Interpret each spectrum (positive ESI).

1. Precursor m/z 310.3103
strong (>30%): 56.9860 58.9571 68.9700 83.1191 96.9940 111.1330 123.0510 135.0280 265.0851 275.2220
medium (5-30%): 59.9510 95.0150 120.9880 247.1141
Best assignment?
Ion formula probably C20H40NO+. Much of the strong signal is not assigned to this ion. Eluted at 2586 s.

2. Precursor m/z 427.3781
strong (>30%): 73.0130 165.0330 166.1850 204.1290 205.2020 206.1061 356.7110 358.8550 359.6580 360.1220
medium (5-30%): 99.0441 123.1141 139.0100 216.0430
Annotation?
Ion formula probably C26H51O4+. Much of the strong signal is not assigned to this ion. Eluted at 2587 s.

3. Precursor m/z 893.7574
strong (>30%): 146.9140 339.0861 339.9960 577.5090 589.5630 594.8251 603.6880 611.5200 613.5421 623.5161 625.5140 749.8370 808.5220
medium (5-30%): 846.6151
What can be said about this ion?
Ion formula probably C56H102NaO6+. Another ion of the same compound would help confirm this. Eluted at 2587 s.

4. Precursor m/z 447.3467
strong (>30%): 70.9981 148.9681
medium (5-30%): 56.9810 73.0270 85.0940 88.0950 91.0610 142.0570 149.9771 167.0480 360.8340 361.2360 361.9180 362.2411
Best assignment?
Ion formula probably C28H47O4+. Much of the strong signal is not assigned to this ion. Eluted at 2587 s.

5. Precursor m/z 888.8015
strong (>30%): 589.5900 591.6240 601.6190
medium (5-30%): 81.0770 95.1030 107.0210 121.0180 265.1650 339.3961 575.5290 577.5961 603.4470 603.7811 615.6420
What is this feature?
Ion formula probably C56H106NO6+. Eluted at 2589 s.

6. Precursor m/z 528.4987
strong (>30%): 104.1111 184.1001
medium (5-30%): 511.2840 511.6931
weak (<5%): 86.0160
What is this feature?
Ion formula probably C32H66NO4+. Much of the strong signal is not assigned to this ion. Eluted at 2588 s.

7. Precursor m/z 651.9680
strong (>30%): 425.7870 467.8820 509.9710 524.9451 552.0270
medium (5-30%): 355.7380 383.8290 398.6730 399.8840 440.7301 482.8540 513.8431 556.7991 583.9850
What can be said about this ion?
Likely inorganic or metal-containing ion. Eluted at 2586 s.

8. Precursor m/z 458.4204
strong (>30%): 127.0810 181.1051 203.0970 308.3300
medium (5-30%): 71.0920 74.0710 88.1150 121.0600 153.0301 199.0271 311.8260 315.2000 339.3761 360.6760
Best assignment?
Ion formula probably C27H56NO4+. Much of the strong signal is not assigned to this ion. Eluted at 2587 s.

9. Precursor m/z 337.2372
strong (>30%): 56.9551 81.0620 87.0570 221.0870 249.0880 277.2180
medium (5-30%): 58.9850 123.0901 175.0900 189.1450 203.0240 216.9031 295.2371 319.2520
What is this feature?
Ion formula probably C20H33O4+. Much of the strong signal is not assigned to this ion. Eluted at 2588 s.

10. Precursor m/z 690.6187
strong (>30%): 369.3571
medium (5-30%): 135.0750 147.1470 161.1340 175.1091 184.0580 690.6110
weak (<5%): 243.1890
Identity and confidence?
The ion is C47H80NO2+. Eluted at 2586 s.

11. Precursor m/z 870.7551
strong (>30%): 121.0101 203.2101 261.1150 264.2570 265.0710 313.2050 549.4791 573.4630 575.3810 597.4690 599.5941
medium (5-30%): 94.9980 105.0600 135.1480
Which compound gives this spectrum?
Ion formula probably C55H100NO6+. Much of the strong signal is not assigned to this ion. Eluted at 2586 s.

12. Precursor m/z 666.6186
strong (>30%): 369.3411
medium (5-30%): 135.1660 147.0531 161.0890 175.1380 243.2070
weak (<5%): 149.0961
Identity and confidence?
Ion formula probably C45H80NO2+. Eluted at 2588 s.

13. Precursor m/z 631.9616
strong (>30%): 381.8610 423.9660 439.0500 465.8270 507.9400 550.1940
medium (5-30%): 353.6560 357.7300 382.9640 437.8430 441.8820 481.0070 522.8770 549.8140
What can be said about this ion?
Likely inorganic or metal-containing ion. Eluted at 2587 s.

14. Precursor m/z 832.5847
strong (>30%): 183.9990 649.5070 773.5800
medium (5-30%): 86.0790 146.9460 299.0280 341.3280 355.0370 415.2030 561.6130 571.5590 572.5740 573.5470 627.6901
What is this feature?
Probably PC 40:7, C48H82NO8P, as [M+H]+. A better scan would help confirm this. Eluted at 2587 s.

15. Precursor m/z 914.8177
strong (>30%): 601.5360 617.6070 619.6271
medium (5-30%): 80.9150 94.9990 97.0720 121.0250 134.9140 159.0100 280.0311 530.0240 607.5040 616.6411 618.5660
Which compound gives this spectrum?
The ion is C58H108NO6+. Eluted at 2587 s.

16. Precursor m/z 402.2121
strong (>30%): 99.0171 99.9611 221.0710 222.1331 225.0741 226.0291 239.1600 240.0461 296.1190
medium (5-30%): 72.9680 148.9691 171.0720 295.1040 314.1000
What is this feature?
Likely siloxane background ion. A better scan would help confirm this. Eluted at 2585 s.

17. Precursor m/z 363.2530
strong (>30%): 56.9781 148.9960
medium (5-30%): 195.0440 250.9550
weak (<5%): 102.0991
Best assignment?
Ion formula probably C22H35O4+. Much of the strong signal is not assigned to this ion. Eluted at 2586 s.

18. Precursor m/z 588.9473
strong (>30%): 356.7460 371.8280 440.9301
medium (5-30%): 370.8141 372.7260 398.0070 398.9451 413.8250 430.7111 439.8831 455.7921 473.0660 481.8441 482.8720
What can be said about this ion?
Likely inorganic or metal-containing ion. Eluted at 2587 s.

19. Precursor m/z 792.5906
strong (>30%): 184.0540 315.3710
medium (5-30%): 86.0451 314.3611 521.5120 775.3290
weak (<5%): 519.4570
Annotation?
Ion formula probably C46H83NO7P+. Much of the strong signal is not assigned to this ion. Eluted at 2585 s.

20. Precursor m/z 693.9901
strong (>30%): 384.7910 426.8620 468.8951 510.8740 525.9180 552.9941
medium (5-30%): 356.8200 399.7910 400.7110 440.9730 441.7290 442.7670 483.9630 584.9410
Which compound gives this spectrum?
Likely inorganic or metal-containing ion. Eluted at 2588 s.

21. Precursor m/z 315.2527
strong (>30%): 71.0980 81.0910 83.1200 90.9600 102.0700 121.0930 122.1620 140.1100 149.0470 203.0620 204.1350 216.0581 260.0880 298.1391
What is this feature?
Ion formula probably C18H35O4+. Much of the strong signal is not assigned to this ion. Eluted at 2588 s.

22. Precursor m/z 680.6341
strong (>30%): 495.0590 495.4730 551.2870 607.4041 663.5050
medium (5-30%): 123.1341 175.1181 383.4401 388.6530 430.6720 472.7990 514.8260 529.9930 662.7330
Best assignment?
Ion formula probably C46H82NO2+. A better scan would help confirm this. Much of the strong signal is not assigned to this ion. Eluted at 2589 s.

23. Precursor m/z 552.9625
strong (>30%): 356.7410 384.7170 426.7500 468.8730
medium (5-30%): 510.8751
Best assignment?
Likely inorganic or metal-containing ion. Eluted at 2588 s.

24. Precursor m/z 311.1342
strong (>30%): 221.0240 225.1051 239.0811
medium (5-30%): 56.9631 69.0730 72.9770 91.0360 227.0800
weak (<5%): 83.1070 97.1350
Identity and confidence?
Likely siloxane background ion. A better scan would help confirm this. Eluted at 2589 s.

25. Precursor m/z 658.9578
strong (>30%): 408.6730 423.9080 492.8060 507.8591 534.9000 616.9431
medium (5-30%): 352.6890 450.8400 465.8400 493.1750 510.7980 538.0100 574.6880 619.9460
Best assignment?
Likely inorganic or metal-containing ion. Eluted at 2586 s.

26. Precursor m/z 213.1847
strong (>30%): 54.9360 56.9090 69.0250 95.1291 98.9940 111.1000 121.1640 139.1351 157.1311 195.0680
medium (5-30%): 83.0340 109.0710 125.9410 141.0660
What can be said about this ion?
Ion formula probably C13H25O2+. Much of the strong signal is not assigned to this ion. Eluted at 2587 s.

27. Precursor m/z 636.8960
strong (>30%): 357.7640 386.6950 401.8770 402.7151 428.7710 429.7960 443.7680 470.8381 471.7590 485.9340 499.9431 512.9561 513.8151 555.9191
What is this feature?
Likely inorganic or metal-containing ion. Eluted at 2586 s.

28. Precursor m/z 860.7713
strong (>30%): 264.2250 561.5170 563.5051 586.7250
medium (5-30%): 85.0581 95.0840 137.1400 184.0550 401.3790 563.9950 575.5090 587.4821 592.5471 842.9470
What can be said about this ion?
Ion formula probably C54H102NO6+. Much of the strong signal is not assigned to this ion. Eluted at 2587 s.

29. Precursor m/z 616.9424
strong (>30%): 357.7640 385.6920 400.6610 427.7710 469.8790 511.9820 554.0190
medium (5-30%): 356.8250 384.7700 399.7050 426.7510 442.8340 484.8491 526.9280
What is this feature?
Likely inorganic or metal-containing ion. Eluted at 2586 s.

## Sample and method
Sample origin: Homo sapiens
Instrument: Orbitrap Eclipse
Preparation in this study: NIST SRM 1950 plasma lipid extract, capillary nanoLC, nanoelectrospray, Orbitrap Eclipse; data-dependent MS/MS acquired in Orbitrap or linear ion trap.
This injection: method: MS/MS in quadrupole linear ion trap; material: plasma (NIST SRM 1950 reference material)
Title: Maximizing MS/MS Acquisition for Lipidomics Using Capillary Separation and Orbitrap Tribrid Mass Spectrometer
